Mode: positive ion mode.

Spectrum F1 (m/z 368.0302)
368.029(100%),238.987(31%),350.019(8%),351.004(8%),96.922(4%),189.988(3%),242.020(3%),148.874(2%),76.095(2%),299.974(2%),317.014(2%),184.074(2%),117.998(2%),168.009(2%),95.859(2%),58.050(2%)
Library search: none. No confident formula. Losses from the precursor: NH3 to 351.004, H2O to 350.019, C5H7NO3 to 238.987.

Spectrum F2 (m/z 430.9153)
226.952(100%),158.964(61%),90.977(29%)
Reads as inorganic or metal-containing ion. (p = 0.80).

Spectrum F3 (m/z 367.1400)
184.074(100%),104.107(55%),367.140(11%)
The ion at 184.074 would be the monomer if this is a proton-bound dimer. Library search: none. Ranked ion formulas (unconfirmed): C19H19N4O4+ 0.18. By mass alone: 104.107 C5H14NO+. Often a marker: 104.107 (choline); isomers are possible.

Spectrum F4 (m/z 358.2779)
358.278(100%) = C20H40NO2S+ (precursor),254.285(20%) = C17H36N+,341.249(12%),312.273(6%) = C19H38NS+ (loss of CH2O2),95.085(6%) = C7H11+,109.101(5%) = C8H13+,81.070(4%) = C6H9+,138.139(3%),136.153(3%),351.884(3%),355.950(3%),264.202(3%),93.018(3%),69.070(3%) = C5H9+
C20H40NO2S+; most likely C20H39NO2S as [M+H]+. No structure assigned. (p = 0.82).
Ranked candidates for C20H39NO2S [M+H]+: 0.14 CCCCCCCCCCCCCCCCC1NC(C(=O)O)CS1 (in silico); 0.03 CCCCCCCCC=CCCCCCCCNC(CS)C(=O)O (in silico); 0.83 something else

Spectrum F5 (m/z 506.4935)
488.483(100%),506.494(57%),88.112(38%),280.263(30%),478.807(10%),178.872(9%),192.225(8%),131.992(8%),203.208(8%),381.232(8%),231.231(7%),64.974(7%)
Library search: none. Ranked ion formulas (unconfirmed): C33H64NO2+ 0.96. Assuming C33H64NO2+: assigned ions: 488.483 C33H62NO+, 280.263 C18H34NO+, 231.231 C14H31O2+, 88.112 C5H14N+. Losses from the precursor: H2O to 488.483.

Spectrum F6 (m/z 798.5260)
207.998(100%) = C3H8NNaO6P+,184.074(77%),705.359(13%),574.761(10%),441.706(10%),163.104(9%)
Probably PS 35:1, C41H78NO10P, as [M+Na]+. (p = 0.80).

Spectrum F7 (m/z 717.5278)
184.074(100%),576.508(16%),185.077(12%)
Ion formula C39H75NO8P+; adduct and structure open. Class: Glycerophospholipids. What was isolated is the M+1 isotope of that ion. (p = 0.98).

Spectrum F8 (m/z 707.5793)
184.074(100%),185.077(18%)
Lipid PC O-31:0 (C39H80NO7P, [M+H]+); chains and positions are not fixed. What was isolated is the M+1 isotope of that ion. (p = 0.92).

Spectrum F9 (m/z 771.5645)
184.074(100%) = C5H15NO4P+,185.077(10%),630.544(5%)
Probably PC 34:4, C42H76NO8P, as [M+NH4]+. (p = 0.79).

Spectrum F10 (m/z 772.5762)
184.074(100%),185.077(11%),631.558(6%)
Ion formula C43H81NO8P+; adduct and structure open. Class: Glycerophospholipids. What was isolated is the M+2 isotope of that ion. (p = 0.96).

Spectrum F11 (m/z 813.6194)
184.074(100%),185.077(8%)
Probably PC 38:3, C46H86NO8P, as [M+H]+. What was isolated is the M+1 isotope of that ion. (p = 0.83).

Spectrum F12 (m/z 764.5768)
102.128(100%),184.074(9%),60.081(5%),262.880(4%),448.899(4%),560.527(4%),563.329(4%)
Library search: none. No confident formula. By mass alone: 102.128 C6H16N+, 60.081 C3H10N+.

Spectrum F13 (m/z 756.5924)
365.305(100%) = C23H41O3+,71.078(19%),128.669(17%),125.295(17%),59.050(16%) = C3H7O+,118.439(16%)
Tentative composition C43H83NO7P+. Class: Glycerophospholipids. (p = 0.81).

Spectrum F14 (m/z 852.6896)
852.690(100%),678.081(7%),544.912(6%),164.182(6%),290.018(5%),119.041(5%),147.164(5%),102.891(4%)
Ion formula C48H95NNaO9+; adduct and structure open. Another ion of the same compound would help confirm this.

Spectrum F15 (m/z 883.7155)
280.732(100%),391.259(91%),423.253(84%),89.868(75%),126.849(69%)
Ion formula C54H100KO6+; adduct and structure open. Another ion of the same compound would help confirm this. Much of the strong signal is not assigned to this ion.

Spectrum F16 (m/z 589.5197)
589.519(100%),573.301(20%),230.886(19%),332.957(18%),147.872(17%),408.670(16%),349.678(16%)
Reads as inorganic or metal-containing ion. (p = 0.65).

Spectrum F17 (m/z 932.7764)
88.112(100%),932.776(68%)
Tentative composition C59H104NaO6+. What was isolated is the M+1 isotope of that ion.

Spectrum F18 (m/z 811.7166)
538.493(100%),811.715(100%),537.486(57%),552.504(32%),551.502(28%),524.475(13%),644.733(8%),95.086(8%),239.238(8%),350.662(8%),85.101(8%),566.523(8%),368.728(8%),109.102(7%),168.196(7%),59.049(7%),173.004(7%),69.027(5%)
Ion formula C51H96NaO5+; adduct and structure open. Another ion of the same compound would help confirm this.

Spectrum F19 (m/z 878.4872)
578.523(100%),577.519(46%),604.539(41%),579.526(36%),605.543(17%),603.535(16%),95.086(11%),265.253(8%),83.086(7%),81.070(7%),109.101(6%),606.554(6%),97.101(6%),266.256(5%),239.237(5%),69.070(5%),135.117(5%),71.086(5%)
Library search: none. No confident formula. By mass alone: 109.101 C8H13+, 97.101 C7H13+, 95.086 C7H11+, 83.086 C6H11+, 81.070 C6H9+.

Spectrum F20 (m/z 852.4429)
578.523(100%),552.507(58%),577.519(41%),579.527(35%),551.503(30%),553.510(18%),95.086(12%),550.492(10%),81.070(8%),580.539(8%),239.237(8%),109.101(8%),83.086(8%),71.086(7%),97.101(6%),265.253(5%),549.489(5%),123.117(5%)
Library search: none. No confident formula. By mass alone: 109.101 C8H13+, 97.101 C7H13+, 95.086 C7H11+, 83.086 C6H11+, 81.070 C6H9+, 71.086 C5H11+.

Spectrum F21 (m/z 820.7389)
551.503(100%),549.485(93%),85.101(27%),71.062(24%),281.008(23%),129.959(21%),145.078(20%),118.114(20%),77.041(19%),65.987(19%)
Tentative composition C51H98NO6+.

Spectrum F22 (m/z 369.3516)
369.352(100%) = C27H45+ (precursor),161.133(21%) = C12H17+,135.117(16%) = C10H15+,147.117(16%) = C11H15+,149.132(13%) = C11H17+,215.180(11%) = C16H23+,203.180(10%) = C15H23+,243.212(9%) = C18H27+,95.086(9%) = C7H11+,128.144(8%),213.197(8%),121.101(8%) = C9H13+,257.226(7%) = C19H29+,175.148(7%) = C13H19+,189.164(7%) = C14H21+,109.101(7%) = C8H13+,81.070(7%) = C6H9+,259.242(6%) = C19H31+
Tentatively Cholesterol, CC(C)CCCC(C)C1CCC2C3CC=C4CC(O)CCC4(C)C3CCC12C (C27H46O, [M+H-H2O]+). Class: Steroids and steroid derivatives. (p = 0.59).
Ranked candidates for C27H46O [M+H-H2O]+: 0.59 Cholesterol, CC(C)CCCC(C)C1CCC2C3CC=C4CC(O)CCC4(C)C3CCC12C; 0.41 something else

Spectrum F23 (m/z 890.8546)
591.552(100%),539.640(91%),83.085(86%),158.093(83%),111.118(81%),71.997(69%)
Tentative composition C57H112NO5+.

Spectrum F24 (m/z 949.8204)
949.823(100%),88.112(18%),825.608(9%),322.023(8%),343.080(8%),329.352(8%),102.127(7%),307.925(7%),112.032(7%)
Ion formula C60H110NaO6+; adduct and structure open. Another ion of the same compound would help confirm this.

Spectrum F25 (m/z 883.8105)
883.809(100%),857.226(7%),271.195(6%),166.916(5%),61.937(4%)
Tentative composition C56H108NaO5+. Another ion of the same compound would help confirm this.

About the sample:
Organism: Homo sapiens
MS platform: Thermo Q Exactive Orbitrap
Run details: material: prostate cancer cells; genotype: wild type control; strain: 22Rv1; extract: butanol-methanol 1:1; chromatography: Reversed phase; Acquity CSH C18 (100 x 2.1mm, 1.7um); condition: 22rv1_CTL
Title: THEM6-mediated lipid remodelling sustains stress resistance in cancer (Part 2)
